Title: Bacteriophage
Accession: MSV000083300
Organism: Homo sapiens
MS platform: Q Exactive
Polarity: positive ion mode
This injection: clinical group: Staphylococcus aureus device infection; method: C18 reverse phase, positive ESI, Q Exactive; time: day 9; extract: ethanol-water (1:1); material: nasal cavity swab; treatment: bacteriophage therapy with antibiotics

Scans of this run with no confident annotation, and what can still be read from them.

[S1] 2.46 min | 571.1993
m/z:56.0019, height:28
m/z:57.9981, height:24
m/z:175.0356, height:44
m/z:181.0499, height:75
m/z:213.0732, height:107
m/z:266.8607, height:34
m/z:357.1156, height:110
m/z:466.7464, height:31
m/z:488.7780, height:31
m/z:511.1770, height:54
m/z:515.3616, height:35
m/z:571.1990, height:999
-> C24H36NaO14+; most likely C24H36O14 as [M+Na]+. No structure assigned. This scan alone may not settle the call.
Peak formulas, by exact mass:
571.1990 = C24H36NaO14+ (precursor)
511.1770 = C22H32NaO12+ (loss of C2H4O2)
357.1156 = C14H22NaO9+
213.0732 = C8H14NaO5+
181.0499 = C9H9O4+
175.0356 = C8H8NaO3+

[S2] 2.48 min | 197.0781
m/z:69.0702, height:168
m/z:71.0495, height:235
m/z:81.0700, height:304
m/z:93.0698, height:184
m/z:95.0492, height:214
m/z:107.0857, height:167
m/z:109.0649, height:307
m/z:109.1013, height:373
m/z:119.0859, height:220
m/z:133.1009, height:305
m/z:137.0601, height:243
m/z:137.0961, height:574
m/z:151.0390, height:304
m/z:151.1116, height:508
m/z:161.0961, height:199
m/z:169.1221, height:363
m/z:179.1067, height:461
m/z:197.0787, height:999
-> Best ion formula, uncertain: C8H14NaO4+.
Possible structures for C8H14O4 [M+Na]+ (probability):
Suberic acid, O=C(O)CCCCCCC(=O)O (13%)
none of these (87%)
Peak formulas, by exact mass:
197.0787 = C8H14NaO4+ (precursor)
137.0601 = C8H9O2+ (loss of H5NaO2)
109.0649 = C7H9O+ (loss of CH5NaO3)
95.0492 = C6H7O+
93.0698 = C7H9+
81.0700 = C6H9+
71.0495 = C4H7O+
69.0702 = C5H9+

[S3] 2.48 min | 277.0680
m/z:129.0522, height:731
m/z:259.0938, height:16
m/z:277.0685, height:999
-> Tentatively 2-[2-(2-hydroxyethoxy)ethoxycarbonyl]benzoic acid, O=C(O)c1ccccc1C(=O)OCCOCCO (C12H14O6, [M+Na]+).
Possible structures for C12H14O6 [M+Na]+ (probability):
2-[2-(2-hydroxyethoxy)ethoxycarbonyl]benzoic acid, O=C(O)c1ccccc1C(=O)OCCOCCO (56%)
none of these (44%)
Peak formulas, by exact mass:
277.0685 = C12H14NaO6+ (precursor)
129.0522 = C4H10NaO3+

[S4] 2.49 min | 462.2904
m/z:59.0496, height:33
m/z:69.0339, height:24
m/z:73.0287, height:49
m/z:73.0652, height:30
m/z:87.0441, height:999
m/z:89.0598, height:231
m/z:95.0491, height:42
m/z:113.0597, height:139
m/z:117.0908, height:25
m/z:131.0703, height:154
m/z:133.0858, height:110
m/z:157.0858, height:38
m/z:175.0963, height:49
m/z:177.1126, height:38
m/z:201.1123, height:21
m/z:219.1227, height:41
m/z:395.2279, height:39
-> C19H44NO11+; most likely C19H40O11 as [M+NH4]+. No structure assigned.
Possible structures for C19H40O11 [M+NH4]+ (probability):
COC(O)COCCOCCOCCOCCOCCOCCOCCOCCO (18%)
OCCOCCOCCOCCOCCOCCOCCOCCOCCOCO (5%)
none of these (77%)
Peak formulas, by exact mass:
219.1227 = C10H19O5+
175.0963 = C8H15O4+
133.0858 = C6H13O3+
131.0703 = C6H11O3+
113.0597 = C6H9O2+
95.0491 = C6H7O+
89.0598 = C4H9O2+
87.0441 = C4H7O2+
73.0287 = C3H5O2+

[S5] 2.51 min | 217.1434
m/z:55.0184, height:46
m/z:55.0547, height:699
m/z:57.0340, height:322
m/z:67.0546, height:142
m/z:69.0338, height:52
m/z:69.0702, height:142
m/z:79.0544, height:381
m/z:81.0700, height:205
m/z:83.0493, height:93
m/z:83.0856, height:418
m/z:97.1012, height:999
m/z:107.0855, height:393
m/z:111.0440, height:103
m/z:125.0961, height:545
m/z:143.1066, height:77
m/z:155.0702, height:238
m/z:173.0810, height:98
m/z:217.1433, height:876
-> Tentatively the lipid MG 8:0;O (C11H22O5, [M+H-H2O]+).
Peak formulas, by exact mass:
217.1433 = C11H21O4+ (precursor)
173.0810 = C8H13O4+ (loss of C3H8)
155.0702 = C8H11O3+ (loss of C3H10O)
143.1066 = C8H15O2+ (loss of C3H6O2)
125.0961 = C8H13O+ (loss of C3H8O3)
111.0440 = C6H7O2+
107.0855 = C8H11+
97.1012 = C7H13+
83.0856 = C6H11+
83.0493 = C5H7O+
81.0700 = C6H9+
79.0544 = C6H7+
69.0702 = C5H9+
69.0338 = C4H5O+
67.0546 = C5H7+
57.0340 = C3H5O+
55.0547 = C4H7+
55.0184 = C3H3O+

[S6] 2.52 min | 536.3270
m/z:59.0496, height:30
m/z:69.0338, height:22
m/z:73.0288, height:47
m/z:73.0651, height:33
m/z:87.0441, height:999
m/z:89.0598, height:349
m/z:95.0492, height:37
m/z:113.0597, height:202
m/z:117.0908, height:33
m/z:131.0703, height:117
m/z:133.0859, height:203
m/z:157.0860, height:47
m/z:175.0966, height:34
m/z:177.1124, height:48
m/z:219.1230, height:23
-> C22H50NO13+; most likely C22H46O13 as [M+NH4]+. No structure assigned.
Peak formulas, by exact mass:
177.1124 = C8H17O4+
157.0860 = C8H13O3+
133.0859 = C6H13O3+
131.0703 = C6H11O3+
113.0597 = C6H9O2+
89.0598 = C4H9O2+
87.0441 = C4H7O2+
73.0288 = C3H5O2+

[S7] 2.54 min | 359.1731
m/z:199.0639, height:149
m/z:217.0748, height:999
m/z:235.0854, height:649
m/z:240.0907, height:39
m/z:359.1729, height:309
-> Reads as metal adduct ion.

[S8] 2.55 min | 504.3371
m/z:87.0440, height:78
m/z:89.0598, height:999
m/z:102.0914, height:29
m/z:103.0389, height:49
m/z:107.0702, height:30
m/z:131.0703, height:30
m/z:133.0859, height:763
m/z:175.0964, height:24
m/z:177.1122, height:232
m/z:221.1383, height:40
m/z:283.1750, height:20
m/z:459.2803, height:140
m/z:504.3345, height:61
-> Tentatively CCOCCOCCOCCOCCOCCOCCOCCOCCOCCOCCO (C22H46O11, [M+NH4]+). Likely class: Organooxygen compounds.
Possible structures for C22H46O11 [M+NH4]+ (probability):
CCOCCOCCOCCOCCOCCOCCOCCOCCOCCOCCO (64%)
OCCOCCOCCOCCOCCCCOCCOCCOCCOCCOCCO (3%)
none of these (33%)
Peak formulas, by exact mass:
504.3345 = C22H50NO11+ (precursor)
459.2803 = C20H43O11+ (loss of C2H7N)
221.1383 = C10H21O5+
177.1122 = C8H17O4+
133.0859 = C6H13O3+
103.0389 = C4H7O3+
89.0598 = C4H9O2+
87.0440 = C4H7O2+

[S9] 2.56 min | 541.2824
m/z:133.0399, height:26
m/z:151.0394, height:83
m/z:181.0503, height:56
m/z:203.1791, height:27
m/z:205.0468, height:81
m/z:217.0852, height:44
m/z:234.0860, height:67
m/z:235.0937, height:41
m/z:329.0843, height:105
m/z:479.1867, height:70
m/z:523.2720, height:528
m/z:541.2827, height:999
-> C22H46NaO13+; most likely C22H46O13 as [M+Na]+. No structure assigned. Another ion of the same compound would help confirm this.
Peak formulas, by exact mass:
541.2827 = C22H46NaO13+ (precursor)
523.2720 = C22H44NaO12+ (loss of H2O)
217.0852 = C13H13O3+
203.1791 = C15H23+
181.0503 = C9H9O4+
151.0394 = C8H7O3+

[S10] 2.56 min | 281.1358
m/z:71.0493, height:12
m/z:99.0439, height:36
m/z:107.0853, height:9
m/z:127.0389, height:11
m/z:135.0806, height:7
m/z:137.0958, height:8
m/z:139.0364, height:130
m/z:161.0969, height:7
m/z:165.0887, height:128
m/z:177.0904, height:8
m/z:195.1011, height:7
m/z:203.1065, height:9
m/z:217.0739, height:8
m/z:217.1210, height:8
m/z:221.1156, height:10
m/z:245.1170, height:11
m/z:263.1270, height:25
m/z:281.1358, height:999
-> C13H22NaO5+; most likely C13H22O5 as [M+Na]+. No structure assigned.
Peak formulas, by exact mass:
281.1358 = C13H22NaO5+ (precursor)
221.1156 = C11H18NaO3+ (loss of C2H4O2)
203.1065 = C13H15O2+ (loss of H7NaO3)
195.1011 = C11H15O3+ (loss of C2H7NaO2)
177.0904 = C11H13O2+
165.0887 = C8H14NaO2+
161.0969 = C11H13O+
139.0364 = C5H8NaO3+
137.0958 = C9H13O+
135.0806 = C9H11O+
127.0389 = C6H7O3+
107.0853 = C8H11+
99.0439 = C5H7O2+
71.0493 = C4H7O+

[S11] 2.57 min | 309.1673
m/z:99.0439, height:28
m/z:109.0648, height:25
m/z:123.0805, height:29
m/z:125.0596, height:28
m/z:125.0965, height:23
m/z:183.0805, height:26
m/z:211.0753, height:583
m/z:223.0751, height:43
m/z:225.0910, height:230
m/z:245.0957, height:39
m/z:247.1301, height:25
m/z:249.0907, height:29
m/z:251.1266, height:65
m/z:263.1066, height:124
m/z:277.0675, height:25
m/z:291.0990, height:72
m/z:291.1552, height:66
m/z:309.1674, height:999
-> Best ion formula, uncertain: C15H26NaO5+. This scan alone may not settle the call.

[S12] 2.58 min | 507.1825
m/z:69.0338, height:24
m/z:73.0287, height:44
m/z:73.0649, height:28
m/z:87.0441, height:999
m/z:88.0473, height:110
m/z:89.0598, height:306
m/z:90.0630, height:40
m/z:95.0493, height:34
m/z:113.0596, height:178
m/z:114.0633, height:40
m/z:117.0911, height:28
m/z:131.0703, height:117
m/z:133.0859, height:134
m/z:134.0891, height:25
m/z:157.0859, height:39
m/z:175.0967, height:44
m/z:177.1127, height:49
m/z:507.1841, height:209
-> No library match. Tentative formulas, best first: C20H31N2O13+ (81% of fragment height). By mass alone: 133.0859 C6H13O3+, 131.0703 C6H11O3+, 113.0596 C6H9O2+, 89.0598 C4H9O2+, 87.0441 C4H7O2+.

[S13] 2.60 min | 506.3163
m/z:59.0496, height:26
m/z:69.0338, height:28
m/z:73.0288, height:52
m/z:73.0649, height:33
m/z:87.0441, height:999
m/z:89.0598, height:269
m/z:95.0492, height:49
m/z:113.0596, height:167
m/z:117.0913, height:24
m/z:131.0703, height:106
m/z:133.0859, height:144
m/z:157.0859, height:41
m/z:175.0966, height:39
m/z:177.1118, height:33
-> Best ion formula, uncertain: C21H48NO12+. Likely class: Organooxygen compounds.
Possible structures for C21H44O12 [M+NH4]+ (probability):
OCCOCCOCC(COCCOCCO)(COCCOCCO)COCCOCCO (10%)
COC(O)COCCOCCOCCOCCOCCOCCOCCOCCOCCO (5%)
none of these (85%)
Peak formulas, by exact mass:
157.0859 = C8H13O3+
133.0859 = C6H13O3+
131.0703 = C6H11O3+
113.0596 = C6H9O2+
95.0492 = C6H7O+
89.0598 = C4H9O2+
87.0441 = C4H7O2+
73.0288 = C3H5O2+

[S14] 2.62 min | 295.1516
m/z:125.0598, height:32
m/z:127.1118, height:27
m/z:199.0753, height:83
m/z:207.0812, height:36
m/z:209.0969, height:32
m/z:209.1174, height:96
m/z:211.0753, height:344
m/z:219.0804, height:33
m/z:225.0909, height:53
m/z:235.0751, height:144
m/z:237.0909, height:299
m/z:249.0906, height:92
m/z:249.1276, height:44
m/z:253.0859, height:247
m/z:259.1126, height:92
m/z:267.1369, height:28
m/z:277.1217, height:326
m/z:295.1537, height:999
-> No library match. No formula scored well. By mass alone: 127.1118 C8H15O+, 125.0598 C7H9O2+.

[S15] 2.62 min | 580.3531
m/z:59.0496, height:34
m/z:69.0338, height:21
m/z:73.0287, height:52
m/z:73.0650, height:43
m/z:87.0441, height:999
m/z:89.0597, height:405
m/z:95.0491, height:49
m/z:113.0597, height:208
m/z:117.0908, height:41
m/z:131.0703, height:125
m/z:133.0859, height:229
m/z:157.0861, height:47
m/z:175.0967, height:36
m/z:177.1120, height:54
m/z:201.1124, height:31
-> Best ion formula, uncertain: C24H54NO14+. Likely class: Organooxygen compounds.
Possible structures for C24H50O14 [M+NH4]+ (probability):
OCCOCCOCCOCCOCCOCCOCCOCCOCCOCCOCCOCCOO (20%)
OCCOCCOCCOCCOCCOCCOOCCOCCOCCOCCOCCOCCO (4%)
none of these (76%)
Peak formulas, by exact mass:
177.1120 = C8H17O4+
157.0861 = C8H13O3+
133.0859 = C6H13O3+
131.0703 = C6H11O3+
117.0908 = C6H13O2+
113.0597 = C6H9O2+
95.0491 = C6H7O+
89.0597 = C4H9O2+
87.0441 = C4H7O2+
73.0650 = C4H9O+
73.0287 = C3H5O2+

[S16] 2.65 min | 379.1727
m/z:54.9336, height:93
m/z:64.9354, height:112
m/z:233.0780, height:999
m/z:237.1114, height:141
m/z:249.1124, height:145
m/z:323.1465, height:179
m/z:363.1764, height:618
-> Best ion formula, uncertain: C18H28NaO7+.
Peak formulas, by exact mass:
323.1465 = C15H24NaO6+ (loss of C3H4O)
249.1124 = C14H17O4+
237.1114 = C13H17O4+
233.0780 = C11H14NaO4+

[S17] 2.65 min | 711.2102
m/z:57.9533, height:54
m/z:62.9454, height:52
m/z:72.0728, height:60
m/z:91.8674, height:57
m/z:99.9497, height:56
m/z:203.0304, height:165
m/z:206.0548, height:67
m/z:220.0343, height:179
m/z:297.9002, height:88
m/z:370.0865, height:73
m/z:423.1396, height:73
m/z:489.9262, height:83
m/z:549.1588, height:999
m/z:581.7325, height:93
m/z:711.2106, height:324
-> C30H40NaO18+; most likely C30H40O18 as [M+Na]+. No structure assigned. Likely class: Tannins. This scan alone may not settle the call.
Possible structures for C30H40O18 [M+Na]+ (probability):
COc1cc(C(=O)OCC2OC(Oc3c(OC)cc(CO)cc3OC)C(O)C(O)C2O)cc(OC)c1OC1OC(CO)C(O)C(O)C1O (in silico) (13%)
COc1cc(OC2OC(COC(=O)c3cc(OC)c(OC4OC(CO)C(O)C(O)C4O)c(OC)c3)C(O)C(O)C2O)cc(OC)c1OC (in silico) (6%)
none of these (81%)
Peak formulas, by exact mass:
711.2106 = C30H40NaO18+ (precursor)
549.1588 = C24H30NaO13+
220.0343 = C9H9NaO5+•

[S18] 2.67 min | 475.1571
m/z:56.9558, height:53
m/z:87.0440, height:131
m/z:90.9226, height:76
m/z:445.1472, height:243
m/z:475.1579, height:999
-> Best ion formula, uncertain: C22H28NaO10+.
Peak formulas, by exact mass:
475.1579 = C22H28NaO10+ (precursor)
445.1472 = C21H26NaO9+ (loss of CH2O)
87.0440 = C4H7O2+

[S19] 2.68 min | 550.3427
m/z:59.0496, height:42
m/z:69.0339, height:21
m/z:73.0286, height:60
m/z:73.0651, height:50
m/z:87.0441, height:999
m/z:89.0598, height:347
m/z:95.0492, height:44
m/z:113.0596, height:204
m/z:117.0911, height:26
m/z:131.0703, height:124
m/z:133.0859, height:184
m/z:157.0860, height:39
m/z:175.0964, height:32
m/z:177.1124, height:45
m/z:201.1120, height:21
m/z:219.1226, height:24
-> C23H52NO13+; most likely C23H48O13 as [M+NH4]+. No structure assigned.
Possible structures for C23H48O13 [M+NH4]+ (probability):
COC(O)COCCOCCOCCOCCOCCOCCOCCOCCOCCOCCO (18%)
OCCOCCOCCOCC(COCCOCCO)(COCCOCCO)COCCOCCO (4%)
none of these (78%)
Peak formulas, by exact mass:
177.1124 = C8H17O4+
133.0859 = C6H13O3+
131.0703 = C6H11O3+
113.0596 = C6H9O2+
95.0492 = C6H7O+
89.0598 = C4H9O2+
87.0441 = C4H7O2+
73.0651 = C4H9O+
73.0286 = C3H5O2+
59.0496 = C3H7O+

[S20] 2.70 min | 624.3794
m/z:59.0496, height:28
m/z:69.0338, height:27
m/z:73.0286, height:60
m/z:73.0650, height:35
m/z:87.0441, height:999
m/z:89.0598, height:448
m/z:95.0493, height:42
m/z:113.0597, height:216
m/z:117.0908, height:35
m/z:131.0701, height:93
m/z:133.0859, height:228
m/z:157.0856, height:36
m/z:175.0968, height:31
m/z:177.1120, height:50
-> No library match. No formula scored well. By mass alone: 133.0859 C6H13O3+, 131.0701 C6H11O3+, 113.0597 C6H9O2+, 89.0598 C4H9O2+, 87.0441 C4H7O2+, 73.0286 C3H5O2+.

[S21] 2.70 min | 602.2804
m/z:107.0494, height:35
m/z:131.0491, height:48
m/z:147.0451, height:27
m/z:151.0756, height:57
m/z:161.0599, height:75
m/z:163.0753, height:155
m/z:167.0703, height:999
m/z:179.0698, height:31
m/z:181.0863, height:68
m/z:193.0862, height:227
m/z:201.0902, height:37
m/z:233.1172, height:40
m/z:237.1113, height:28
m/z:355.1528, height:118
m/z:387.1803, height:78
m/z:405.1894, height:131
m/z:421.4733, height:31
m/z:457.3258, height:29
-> Tentatively COc1cc(CC(CO)C(COC2OC(CO)C(O)C(O)C2O)Cc2cc(OC)c(O)c(OC)c2)cc(OC)c1O or a related isomer (C28H40O13, [M+NH4]+). Likely class: Lignan glycosides.
Possible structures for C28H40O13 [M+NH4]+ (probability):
COc1cc(CC(CO)C(COC2OC(CO)C(O)C(O)C2O)Cc2cc(OC)c(O)c(OC)c2)cc(OC)c1O (23%)
COCC(Cc1cc(OC)c(O)c(OC)c1)C(COC1OC(CO)C(O)C(O)C1O)Cc1cc(O)c(O)c(OC)c1 (4%)
COc1cc(CC(CO)C(CO)Cc2cc(OC)c(OC3OC(CO)C(O)C(O)C3O)c(OC)c2)cc(OC)c1O (3%)
none of these (70%)
Peak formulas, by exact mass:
193.0862 = C11H13O3+
181.0863 = C10H13O3+
167.0703 = C9H11O3+
163.0753 = C10H11O2+
161.0599 = C10H9O2+
151.0756 = C9H11O2+
131.0491 = C9H7O+

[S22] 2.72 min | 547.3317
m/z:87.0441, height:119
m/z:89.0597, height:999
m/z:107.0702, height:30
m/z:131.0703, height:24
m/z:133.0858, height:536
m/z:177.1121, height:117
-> Tentatively dodecaethylene glycol, OCCOCCOCCOCCOCCOCCOCCOCCOCCOCCOCCOCCO (C24H50O13, [M+H]+).
Possible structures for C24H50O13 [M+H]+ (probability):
dodecaethylene glycol, OCCOCCOCCOCCOCCOCCOCCOCCOCCOCCOCCOCCO (60%)
none of these (40%)
Peak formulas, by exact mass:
177.1121 = C8H17O4+
133.0858 = C6H13O3+
89.0597 = C4H9O2+
87.0441 = C4H7O2+

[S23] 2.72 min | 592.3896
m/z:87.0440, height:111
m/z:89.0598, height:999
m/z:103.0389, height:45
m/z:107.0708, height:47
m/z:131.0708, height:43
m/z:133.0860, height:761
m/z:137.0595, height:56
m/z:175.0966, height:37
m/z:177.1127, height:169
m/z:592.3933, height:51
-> C26H58NO13+; most likely C26H54O13 as [M+NH4]+. No structure assigned. Likely class: Organooxygen compounds.
Possible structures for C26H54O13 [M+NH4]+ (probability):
CCOCCOCCOCCOCCOCCOCCOCCOCCOCCOCCOCCOCCO (43%)
OCCOCCOCCOCCOCCOCCCCOCCOCCOCCOCCOCCOCCO (5%)
none of these (52%)
Peak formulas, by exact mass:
592.3933 = C26H58NO13+ (precursor)
177.1127 = C8H17O4+
137.0595 = C8H9O2+
133.0860 = C6H13O3+
131.0708 = C6H11O3+
107.0708 = C4H11O3+
103.0389 = C4H7O3+
89.0598 = C4H9O2+
87.0440 = C4H7O2+

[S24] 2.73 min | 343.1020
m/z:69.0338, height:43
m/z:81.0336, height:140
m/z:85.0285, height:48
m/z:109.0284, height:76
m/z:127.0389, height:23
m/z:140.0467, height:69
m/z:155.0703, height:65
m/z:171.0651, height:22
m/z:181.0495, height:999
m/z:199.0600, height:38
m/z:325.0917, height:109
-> Tentatively COc1cc(C(=O)OCC2OC(O)C(O)C(O)C2O)cc(OC)c1O or a related isomer (C15H20O10, [M+H-H2O]+).
Possible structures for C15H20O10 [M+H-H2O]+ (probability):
COc1cc(C(=O)OCC2OC(O)C(O)C(O)C2O)cc(OC)c1O (59%)
Benzoic acid + 1O, 2MeO, O-Hex, COc1cc(C(=O)OC2OC(CO)C(O)C(O)C2O)cc(OC)c1O (5%)
none of these (36%)
Peak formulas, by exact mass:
325.0917 = C15H17O8+ (loss of H2O)
181.0495 = C9H9O4+
155.0703 = C8H11O3+
109.0284 = C6H5O2+
85.0285 = C4H5O2+
81.0336 = C5H5O+
69.0338 = C4H5O+

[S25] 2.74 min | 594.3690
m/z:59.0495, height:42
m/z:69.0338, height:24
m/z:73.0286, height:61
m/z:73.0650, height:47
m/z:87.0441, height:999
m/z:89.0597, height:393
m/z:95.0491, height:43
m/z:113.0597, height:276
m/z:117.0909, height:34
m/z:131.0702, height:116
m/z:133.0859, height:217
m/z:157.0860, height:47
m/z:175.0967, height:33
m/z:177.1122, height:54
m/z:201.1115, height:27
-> C25H56NO14+; most likely C25H52O14 as [M+NH4]+. No structure assigned.
Possible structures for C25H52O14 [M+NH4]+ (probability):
COC(O)COCCOCCOCCOCCOCCOCCOCCOCCOCCOCCOCCO (16%)
OCCOCCOCCOCCOCCOCCOCCOCC(O)COCCOCCOCCOCCO (in silico) (3%)
none of these (81%)
Peak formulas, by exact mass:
177.1122 = C8H17O4+
157.0860 = C8H13O3+
133.0859 = C6H13O3+
131.0702 = C6H11O3+
113.0597 = C6H9O2+
95.0491 = C6H7O+
89.0597 = C4H9O2+
87.0441 = C4H7O2+
73.0650 = C4H9O+
73.0286 = C3H5O2+
59.0495 = C3H7O+
